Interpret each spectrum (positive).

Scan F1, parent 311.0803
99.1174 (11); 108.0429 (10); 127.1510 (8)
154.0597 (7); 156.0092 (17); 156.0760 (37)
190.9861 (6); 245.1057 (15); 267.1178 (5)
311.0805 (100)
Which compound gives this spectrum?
[M+H]+ of C12H14N4O4S, probably Sulfadimethoxine, COc1cc(NS(=O)(=O)c2ccc(N)cc2)nc(OC)n1. Confidence 0.76. Retention 197 s.
Fragment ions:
  m/z 108.0429 C4H4N4+•
  m/z 156.0092 C4H4N4OS+•
  m/z 156.0760 C6H10N3O2+ (*Nc1cc(OC)nc(OC)n1)
  m/z 311.0805 C12H15N4O4S+ (precursor)
Structure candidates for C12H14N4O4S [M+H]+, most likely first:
  Sulfadimethoxine, COc1cc(NS(=O)(=O)c2ccc(N)cc2)nc(OC)n1: 76%
  Sulfadoxine, COc1ncnc(NS(=O)(=O)c2ccc(N)cc2)c1OC: 7%
  sulphamoprine, COc1cc(OC)nc(NS(=O)(=O)c2ccc(N)cc2)n1: 6%
  something else: 11%

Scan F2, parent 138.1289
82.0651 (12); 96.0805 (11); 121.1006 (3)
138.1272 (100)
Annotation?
C9H16N+; most likely C9H15N as [M+H]+. No structure assigned. This scan alone may not settle the call. Confidence 0.76. Retention 275 s.
Fragment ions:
  m/z 82.0651 C5H8N+ loss of C4H8
  m/z 96.0805 C6H10N+ loss of C3H6
  m/z 121.1006 C9H13+ loss of NH3
  m/z 138.1272 C9H16N+ (precursor)
Structure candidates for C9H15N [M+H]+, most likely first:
  Triallylamine, C=CCN(CC=C)CC=C: 39%
  1,5-dimethyl-4-prop-2-enyl-2,3-dihydropyrrole, C=CCC1=C(C)N(C)CC1: 3%
  something else: 58%

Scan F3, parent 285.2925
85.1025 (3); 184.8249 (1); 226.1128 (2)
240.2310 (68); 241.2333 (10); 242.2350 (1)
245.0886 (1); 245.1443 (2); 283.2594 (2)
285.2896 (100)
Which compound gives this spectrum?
Tentatively N-[3-(Dimethylamino)propyl]dodecanamide, CCCCCCCCCCCC(=O)NCCCN(C)C or a related isomer (C17H36N2O, [M+H]+). This scan alone may not settle the call. Confidence 0.53. Retention 275 s.
Fragment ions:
  m/z 240.2310 C15H30NO+ loss of C2H7N
  m/z 285.2896 C17H37N2O+ (precursor)
Structure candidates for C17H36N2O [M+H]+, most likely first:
  N-[3-(Dimethylamino)propyl]dodecanamide, CCCCCCCCCCCC(=O)NCCCN(C)C: 53%
  something else: 47%

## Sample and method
Organism or sample type: Homo sapiens
Acquired on: maXis
Preparation in this study: Saliva extracted with methanol-water (4:1); reverse-phase C18 LC-MS/MS, positive electrospray ionisation, maXis QTOF; features processed with MZmine2 and GNPS.
Material: saliva
Dentition stage: Primary
Method: C18 reverse phase, ESI positive, maXis
Clinical group: healthy, caries free
Extract: methanol-water (4:1)
Study: Children Saliva
